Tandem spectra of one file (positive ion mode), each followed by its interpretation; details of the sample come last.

dict(Title="F1", Precursor=261.1446, Charge="1+", Ce=35, mzs=[86.0968, 84.0448, 87.1001, 85.0481, 133.1057, 132.1024, 120.0811, 130.0502, 199.1166, 245.1222, 131.0537, 83.0608, 216.1137, 91.0545, 142.0504, 56.0498, 120.0447, 103.0545, 143.0534, 102.0554, 244.1083], intensities=[10000, 7905, 7100, 4424, 3738, 3704, 1421, 1412, 1332, 858, 794, 734, 692, 631, 617, 593, 532, 515, 456, 434, 428], ion=["C5H12N+", "C4H6NO+", "", "", "", "C6H14NO2+", "C8H10N+", "C5H8NO3+", "", "", "", "C4H7N2+", "", "C7H7+", "C6H8NO3+", "C3H6N+", "C7H6NO+", "C8H7+", "", "C4H8NO2+", ""])
ID: [M+H]+ of C11H20N2O5; probably gamma-Glutamylleucine, CC(C)CC(NC(=O)CCC(N)C(=O)O)C(=O)O or a near isomer. RT 289 s.
Structure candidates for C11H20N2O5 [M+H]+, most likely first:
gamma-Glutamylleucine, CC(C)CC(NC(=O)CCC(N)C(=O)O)C(=O)O 31%
Glu-Leu, CC(C)CC(NC(=O)C(N)CCC(=O)O)C(=O)O 4%
gamma-Glu-Ile, CCC(C)C(NC(=O)CCC(N)C(=O)O)C(=O)O 4%
none of these 61%

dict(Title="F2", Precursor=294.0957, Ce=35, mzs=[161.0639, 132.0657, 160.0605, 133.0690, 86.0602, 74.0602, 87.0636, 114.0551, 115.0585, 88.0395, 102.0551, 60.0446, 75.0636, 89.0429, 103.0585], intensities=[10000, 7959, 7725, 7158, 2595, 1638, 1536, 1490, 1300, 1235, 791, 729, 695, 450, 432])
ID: Fragments with one fitting formula: 160.0605 C6H10NO4+, 132.0657 C5H10NO3+, 114.0551 C5H8NO2+, 102.0551 C4H8NO2+, 88.0395 C3H6NO2+, 86.0602 C4H8NO+, 74.0602 C3H8NO+, 60.0446 C2H6NO+. The spectrum may be mixed. RT 289 s.

dict(Title="F3", Precursor=293.0979, Charge="1+", Ce=35, mzs=[132.0656, 160.0605, 162.0650, 134.0699, 161.0639, 86.0601, 133.0690, 74.0601, 114.0550, 88.0394, 102.0550, 60.0445, 87.0635, 116.0593, 90.0436, 88.0644, 115.0583], intensities=[10000, 8926, 8125, 4700, 3333, 3325, 3044, 2081, 1969, 1390, 1042, 824, 621, 501, 468, 456, 434], ion=["C5H10NO3+", "C6H10NO4+ from *CCN(CC(=O)O)CC(=O)O", "", "", "", "C4H8NO+", "", "C3H8NO+", "C5H8NO2+", "C3H6NO2+", "C4H8NO2+", "C2H6NO+", "", "", "", "", ""])
ID: [M+H]+ of C10H16N2O8, probably EDTA, O=C(O)CN(CCN(CC(=O)O)CC(=O)O)CC(=O)O. RT 287 s.
Structure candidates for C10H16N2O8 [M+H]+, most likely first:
EDTA, O=C(O)CN(CCN(CC(=O)O)CC(=O)O)CC(=O)O 77%
CC(N(CC(=O)O)CC(=O)O)N(CC(=O)O)CC(=O)O 3%
none of these 20%

dict(Title="F4", Precursor=235.0924, Charge="1+", Ce=35, mzs=[102.0549, 56.0495, 104.0591, 132.0654, 162.0648, 103.0583, 134.0698, 86.0600, 57.0529, 191.0913, 160.0603, 219.0865, 133.0688, 74.0601, 112.9606, 114.0549, 88.0393, 131.0854, 189.0865, 161.0637], intensities=[10000, 8169, 4131, 2549, 2239, 2098, 1759, 1626, 1473, 1375, 1238, 781, 772, 766, 745, 613, 558, 484, 466, 446], ion=["C4H8NO2+", "C3H6N+", "", "C5H10NO3+", "", "", "", "C4H8NO+", "", "", "C6H10NO4+ (loss of C2H5NO2)", "", "", "C3H8NO+", "", "C5H8NO2+", "C3H6NO2+", "", "C7H13N2O4+ (loss of CH2O2)", ""])
ID: Tentatively Ethylenediaminetriacetic acid, O=C(O)CNCCN(CC(=O)O)CC(=O)O (C8H14N2O6, [M+H]+). Likely class: Carboxylic acids and derivatives. RT 289 s.
Structure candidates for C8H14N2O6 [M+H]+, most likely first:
Ethylenediaminetriacetic acid, O=C(O)CNCCN(CC(=O)O)CC(=O)O 61%
none of these 39%

dict(Title="F5", Precursor=84.0446, Ce=35, mzs=[84.0444, 56.0496, 55.0544, 68.0497], intensities=[10000, 3247, 248, 165], ion=["precursor", "C3H6N+ (loss of CO)", "", ""])
ID: C4H6NO+; most likely C4H5NO as [M+H]+. No structure assigned. RT 289 s.

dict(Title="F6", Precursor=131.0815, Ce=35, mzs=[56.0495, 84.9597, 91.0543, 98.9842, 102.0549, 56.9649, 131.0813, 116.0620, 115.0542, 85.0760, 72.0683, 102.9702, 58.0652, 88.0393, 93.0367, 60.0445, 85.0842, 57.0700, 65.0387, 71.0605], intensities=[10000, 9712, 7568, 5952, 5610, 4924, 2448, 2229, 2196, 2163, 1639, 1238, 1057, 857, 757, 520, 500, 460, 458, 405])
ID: C5H11N2O2+; most likely C5H10N2O2 as [M+H]+. No structure assigned. Some main peaks are unassigned, so the spectrum may be mixed. The spectrum may be mixed. RT 289 s.

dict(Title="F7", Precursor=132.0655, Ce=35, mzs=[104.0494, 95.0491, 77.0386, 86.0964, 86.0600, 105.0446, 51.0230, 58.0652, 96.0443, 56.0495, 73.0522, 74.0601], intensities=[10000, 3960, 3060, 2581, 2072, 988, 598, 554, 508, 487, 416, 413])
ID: Ion formula C5H10NO3+; adduct and structure open. This scan alone may not settle the call. Some main peaks are unassigned, so the spectrum may be mixed. The spectrum may be mixed. RT 287 s.

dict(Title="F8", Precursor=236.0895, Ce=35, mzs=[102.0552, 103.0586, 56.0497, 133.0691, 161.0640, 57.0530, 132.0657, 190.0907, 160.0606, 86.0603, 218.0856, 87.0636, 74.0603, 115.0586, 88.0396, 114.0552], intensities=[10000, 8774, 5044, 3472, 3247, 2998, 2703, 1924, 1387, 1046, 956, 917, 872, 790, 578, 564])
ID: Fragments with one fitting formula: 160.0606 C6H10NO4+, 132.0657 C5H10NO3+, 114.0552 C5H8NO2+, 102.0552 C4H8NO2+, 88.0396 C3H6NO2+, 86.0603 C4H8NO+, 74.0603 C3H8NO+, 56.0497 C3H6N+. The spectrum may be mixed. RT 288 s.

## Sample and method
Mass spectrometer: Thermo Orbitrap ID-X tribrid
Study design: Plasma metabolomics of adult COVID-19 patients to find metabolite changes linked to disease severity (non-severe outpatients versus severe hospitalized patients).
This injection: run type: pooled QC; material: Blood (plasma); chromatography: Reversed phase; Thermo Accucore C18 (100 2.1mm, 2.6um)
Dataset: Metabolomics of COVID patients
